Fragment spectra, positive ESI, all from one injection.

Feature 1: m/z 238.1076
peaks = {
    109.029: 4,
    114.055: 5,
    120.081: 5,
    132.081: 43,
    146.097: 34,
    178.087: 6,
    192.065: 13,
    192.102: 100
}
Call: [M+H]+ of C12H15NO4; a weak lead is 1-carboxyethylphenylalanine, CC(NC(Cc1ccccc1)C(=O)O)C(=O)O or something close to it. Likely class: Carboxylic acids and derivatives. Confidence 0.58. RT = 0.6 min.
Fragment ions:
  109.029 = C6H5O2+ (loss of C6H11NO2)
  114.055 = C5H8NO2+ (loss of C7H8O2)
  120.081 = C8H10N+ (loss of C4H6O4)
  132.081 = C9H10N+ (loss of C3H6O4)
  146.097 = C10H12N+ (loss of C2H4O4)
  178.087 = C10H12NO2+ (loss of C2H4O2)
  192.102 = C11H14NO2+ (loss of CH2O2)
Chance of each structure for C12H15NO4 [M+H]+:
  1-carboxyethylphenylalanine, CC(NC(Cc1ccccc1)C(=O)O)C(=O)O: 28%
  not listed: 72%

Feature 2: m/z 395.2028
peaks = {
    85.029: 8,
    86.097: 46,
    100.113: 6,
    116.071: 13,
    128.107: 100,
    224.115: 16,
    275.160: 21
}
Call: By mass alone: 128.107 C7H14NO+, 116.071 C5H10NO2+, 86.097 C5H12N+, 85.029 C4H5O2+. Candidate ion formulas, none certain: C17H35N2O4S2+ (score 0.08, explains 80%). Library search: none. RT = 0.7 min

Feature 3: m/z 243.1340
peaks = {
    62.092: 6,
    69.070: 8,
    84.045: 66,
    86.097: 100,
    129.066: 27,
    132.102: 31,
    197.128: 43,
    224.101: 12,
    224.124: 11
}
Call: Likely formula C11H18N2O4 ([M+H]+, ion C11H19N2O4+). Likely class: Carboxylic acids and derivatives. Confidence 0.82. RT = 1.0 min.
Fragment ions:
  69.070 = C5H9+ (loss of C6H10N2O4)
  84.045 = C4H6NO+ (loss of C7H13NO3)
  86.097 = C5H12N+ (loss of C6H7NO4)
  129.066 = C5H9N2O2+ (loss of C6H10O2)
  132.102 = C6H14NO2+ (loss of C5H5NO2)
  197.128 = C10H17N2O2+ (loss of CH2O2)
Chance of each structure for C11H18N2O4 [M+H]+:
  3-(5-butan-2-yl-3,6-dioxopiperazin-2-yl)propanoic acid, CCC(C)C1NC(=O)C(CCC(=O)O)NC1=O: 7%
  PyroglutamylIsoleucine, CCC(C)C(NC(=O)C1CCC(=O)N1)C(=O)O: 6%
  Pyroglutamylleucine, CC(C)CC(NC(=O)C1CCC(=O)N1)C(=O)O: 5%
  not listed: 82%

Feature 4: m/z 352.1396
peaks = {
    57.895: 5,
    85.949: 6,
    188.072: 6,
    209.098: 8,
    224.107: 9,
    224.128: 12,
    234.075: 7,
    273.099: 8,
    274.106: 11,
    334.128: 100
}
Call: Ion formula probably C17H22NO7+. Confidence 0.89. RT = 2.3 min.
Fragment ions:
  188.072 = C11H10NO2+ (loss of C6H12O5)
  224.107 = C15H14NO+ (loss of C2H8O6)
  224.128 = C12H18NO3+ (loss of C5H4O4)
  274.106 = C12H18O7+•
  334.128 = C17H20NO6+ (loss of H2O)

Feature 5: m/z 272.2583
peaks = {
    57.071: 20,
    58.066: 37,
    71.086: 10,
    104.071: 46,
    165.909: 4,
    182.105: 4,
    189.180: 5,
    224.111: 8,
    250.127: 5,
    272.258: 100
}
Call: [M+H]+ of C16H33NO2; probably 2-(Dodecyldimethylammonio)acetate, CCCCCCCCCCCC[N+](C)(C)CC(=O)[O-] or a near isomer. Likely class: Carboxylic acids and derivatives. Confidence 0.81. RT = 4.6 min.
Fragment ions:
  57.071 = C4H9+
  58.066 = C3H8N+
  71.086 = C5H11+
  104.071 = C4H10NO2+ (loss of C12H24)
  272.258 = C16H34NO2+ precursor
Chance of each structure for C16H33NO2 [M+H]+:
  2-(Dodecyldimethylammonio)acetate, CCCCCCCCCCCC[N+](C)(C)CC(=O)[O-]: 81%
  not listed: 19%

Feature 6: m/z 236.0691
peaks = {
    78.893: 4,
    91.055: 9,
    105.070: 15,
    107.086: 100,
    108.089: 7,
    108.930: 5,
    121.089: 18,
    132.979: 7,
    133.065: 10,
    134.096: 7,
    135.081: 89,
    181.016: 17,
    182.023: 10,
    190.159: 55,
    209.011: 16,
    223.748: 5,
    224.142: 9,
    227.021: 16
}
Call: By mass alone: 105.070 C8H9+, 91.055 C7H7+. Formula: undetermined. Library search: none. RT = 5.2 min

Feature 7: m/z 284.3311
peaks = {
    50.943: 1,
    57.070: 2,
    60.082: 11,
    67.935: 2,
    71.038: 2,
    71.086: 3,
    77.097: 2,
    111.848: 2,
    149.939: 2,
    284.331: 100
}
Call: [M]+ of C19H42N; a weak lead is cetrimonium, CCCCCCCCCCCCCCCC[N+](C)(C)C or something close to it. Likely class: Organonitrogen compounds. A better scan would help confirm this. Confidence 0.68. RT = 6.0 min.
Fragment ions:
  57.070 = C4H9+
  60.082 = C3H10N+
  71.086 = C5H11+
  284.331 = C19H42N+ precursor
Chance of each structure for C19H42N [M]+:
  cetrimonium, CCCCCCCCCCCCCCCC[N+](C)(C)C: 68%
  trimethyl(4,8,12-trimethyltridecyl)azanium, CC(C)CCCC(C)CCCC(C)CCC[N+](C)(C)C: 6%
  not listed: 26%

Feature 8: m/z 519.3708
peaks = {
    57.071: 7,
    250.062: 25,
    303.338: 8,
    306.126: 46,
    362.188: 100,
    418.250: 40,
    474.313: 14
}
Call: Neutral losses: C2H7N to 474.313. Candidate ion formulas, none certain: C27H50F3N4S+ (score 0.89, explains 74%); C30H52N2O3P+ (score 0.08, explains 71%). The first would be C27H49F3N4S as [M+H]+. Assuming C27H50F3N4S+: main product ions: 474.313 C25H43F3N3S+, 418.250 C21H35F3N3S+, 362.188 C17H27F3N3S+, 306.126 C13H19F3N3S+, 250.062 C9H11F3N3S+, 57.071 C4H9+. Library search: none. RT = 6.3 min

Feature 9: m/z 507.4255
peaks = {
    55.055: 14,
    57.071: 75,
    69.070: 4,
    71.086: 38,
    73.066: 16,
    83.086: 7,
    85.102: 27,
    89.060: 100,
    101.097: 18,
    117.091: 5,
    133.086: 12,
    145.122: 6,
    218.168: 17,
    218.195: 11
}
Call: [M+H]+ of C28H58O7; a weak lead is CCCCCCCCCCCCOCCOCCOCCOCCOCCOCCOCCCC or something close to it. Likely class: Organooxygen compounds. Confidence 0.56. RT = 6.4 min.
Fragment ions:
  55.055 = C4H7+
  57.071 = C4H9+
  69.070 = C5H9+
  71.086 = C5H11+
  73.066 = C4H9O+
  83.086 = C6H11+
  85.102 = C6H13+
  101.097 = C6H13O+
  117.091 = C6H13O2+
  145.122 = C8H17O2+
  218.168 = C15H22O+•
Chance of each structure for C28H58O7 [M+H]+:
  CCCCCCCCCCCCOCCOCCOCCOCCOCCOCCOCCCC: 56%
  CCCCCCCCCCCCCCCCOCCOCCOCCOCCOCCOCCO: 15%
  not listed: 29%

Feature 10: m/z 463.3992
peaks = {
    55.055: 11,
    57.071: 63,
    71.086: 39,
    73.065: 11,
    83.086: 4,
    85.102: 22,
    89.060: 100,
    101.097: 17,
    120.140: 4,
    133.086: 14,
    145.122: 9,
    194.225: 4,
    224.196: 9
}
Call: [M+H]+ of C26H54O6; a weak lead is CCCCCCCCCCCCOCCOCCOCCOCCOCCOCCCC or something close to it. Likely class: Organooxygen compounds. Confidence 0.56. RT = 6.4 min.
Fragment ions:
  55.055 = C4H7+
  57.071 = C4H9+
  71.086 = C5H11+
  73.065 = C4H9O+
  83.086 = C6H11+
  85.102 = C6H13+
  101.097 = C6H13O+
  145.122 = C8H17O2+
Chance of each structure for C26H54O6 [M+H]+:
  CCCCCCCCCCCCOCCOCCOCCOCCOCCOCCCC: 56%
  2-[2-[2-[2-(2-hexadecoxyethoxy)ethoxy]ethoxy]ethoxy]ethanol, CCCCCCCCCCCCCCCCOCCOCCOCCOCCOCCO: 15%
  CCCCCCCCCCOCCOCCOCCOCCOCCOCCCCCC: 4%
  not listed: 25%

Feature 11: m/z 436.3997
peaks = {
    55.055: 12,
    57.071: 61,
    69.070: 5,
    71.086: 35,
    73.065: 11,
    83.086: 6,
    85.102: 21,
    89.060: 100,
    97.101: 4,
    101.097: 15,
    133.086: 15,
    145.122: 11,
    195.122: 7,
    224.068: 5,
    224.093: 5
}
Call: [M+NH4]+ of C24H50O5; a weak lead is 1-[2-[2-[2-(2-butoxyethoxy)ethoxy]ethoxy]ethoxy]dodecane, CCCCCCCCCCCCOCCOCCOCCOCCOCCCC or something close to it. Likely class: Organooxygen compounds. Confidence 0.65. RT = 6.4 min.
Fragment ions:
  55.055 = C4H7+
  57.071 = C4H9+
  69.070 = C5H9+
  71.086 = C5H11+
  73.065 = C4H9O+
  83.086 = C6H11+
  85.102 = C6H13+
  97.101 = C7H13+
  101.097 = C6H13O+
  145.122 = C8H17O2+
Chance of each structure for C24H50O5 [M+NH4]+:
  1-[2-[2-[2-(2-butoxyethoxy)ethoxy]ethoxy]ethoxy]dodecane, CCCCCCCCCCCCOCCOCCOCCOCCOCCCC: 65%
  not listed: 35%

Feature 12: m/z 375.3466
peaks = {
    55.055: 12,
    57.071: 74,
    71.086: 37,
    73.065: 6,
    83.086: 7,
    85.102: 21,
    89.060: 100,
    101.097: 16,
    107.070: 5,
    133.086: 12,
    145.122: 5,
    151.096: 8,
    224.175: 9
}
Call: [M+H]+ of C22H46O4; a weak lead is 1-[2-[2-(2-butoxyethoxy)ethoxy]ethoxy]dodecane, CCCCCCCCCCCCOCCOCCOCCOCCCC or something close to it. Likely class: Organooxygen compounds. Confidence 0.63. RT = 6.5 min.
Fragment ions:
  55.055 = C4H7+
  57.071 = C4H9+
  71.086 = C5H11+
  73.065 = C4H9O+
  83.086 = C6H11+
  85.102 = C6H13+
  101.097 = C6H13O+
  107.070 = C4H11O3+
  145.122 = C8H17O2+
  151.096 = C6H15O4+
Chance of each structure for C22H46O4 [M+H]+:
  1-[2-[2-(2-butoxyethoxy)ethoxy]ethoxy]dodecane, CCCCCCCCCCCCOCCOCCOCCOCCCC: 63%
  2-[2-(2-hexadecoxyethoxy)ethoxy]ethanol, CCCCCCCCCCCCCCCCOCCOCCOCCO: 9%
  not listed: 28%

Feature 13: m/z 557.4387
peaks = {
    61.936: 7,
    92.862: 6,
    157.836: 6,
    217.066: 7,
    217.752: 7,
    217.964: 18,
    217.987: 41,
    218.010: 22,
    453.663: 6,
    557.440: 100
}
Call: Composition C30H62NaO7+; not identified further. Another ion of the same compound would help confirm this. RT = 6.6 min

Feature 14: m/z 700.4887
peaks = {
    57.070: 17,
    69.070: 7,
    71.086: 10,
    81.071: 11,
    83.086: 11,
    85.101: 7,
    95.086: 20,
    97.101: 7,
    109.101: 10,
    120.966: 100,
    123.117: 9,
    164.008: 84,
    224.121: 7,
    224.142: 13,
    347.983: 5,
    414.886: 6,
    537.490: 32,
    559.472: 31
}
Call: Composition C36H72NNaO8P+; not identified further. Likely class: Glycerophospholipids. Confidence 0.99. RT = 8.1 min.
Fragment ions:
  57.070 = C4H9+
  69.070 = C5H9+
  71.086 = C5H11+
  81.071 = C6H9+
  83.086 = C6H11+
  85.101 = C6H13+
  95.086 = C7H11+
  97.101 = C7H13+
  109.101 = C8H13+
  123.117 = C9H15+
  164.008 = C2H8NNaO4P+
  537.490 = C34H65O4+ (loss of C2H7NNaO4P)
  559.472 = C34H64NaO4+ (loss of C2H8NO4P)

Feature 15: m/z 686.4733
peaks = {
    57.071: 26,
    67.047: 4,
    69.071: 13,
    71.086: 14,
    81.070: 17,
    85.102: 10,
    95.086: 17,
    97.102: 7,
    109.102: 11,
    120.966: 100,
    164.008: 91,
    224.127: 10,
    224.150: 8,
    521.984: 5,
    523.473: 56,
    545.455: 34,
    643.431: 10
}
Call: Composition C35H70NNaO8P+; not identified further. Likely class: Glycerophospholipids. Confidence 0.97. RT = 8.1 min.
Fragment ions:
  57.071 = C4H9+
  69.071 = C5H9+
  71.086 = C5H11+
  81.070 = C6H9+
  85.102 = C6H13+
  95.086 = C7H11+
  97.102 = C7H13+
  109.102 = C8H13+
  164.008 = C2H8NNaO4P+
  224.127 = C10H19NNaO3+
  224.150 = C9H22NO5+
  545.455 = C33H62NaO4+ (loss of C2H8NO4P)
  643.431 = C33H65NaO8P+ (loss of C2H5N)

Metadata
Organisms in the study include: Botrytis cinerea, Bacillus subtilis
Instrument: Q Exactive HF
Study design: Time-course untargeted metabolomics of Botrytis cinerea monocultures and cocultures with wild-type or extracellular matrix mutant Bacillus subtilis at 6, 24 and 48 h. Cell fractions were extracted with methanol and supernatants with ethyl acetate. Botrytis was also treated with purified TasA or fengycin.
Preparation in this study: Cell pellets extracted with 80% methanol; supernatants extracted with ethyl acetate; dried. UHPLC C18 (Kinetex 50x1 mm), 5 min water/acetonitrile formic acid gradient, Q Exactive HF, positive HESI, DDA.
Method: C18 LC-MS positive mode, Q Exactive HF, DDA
Project: Botrytis-Bacillus - Interaction
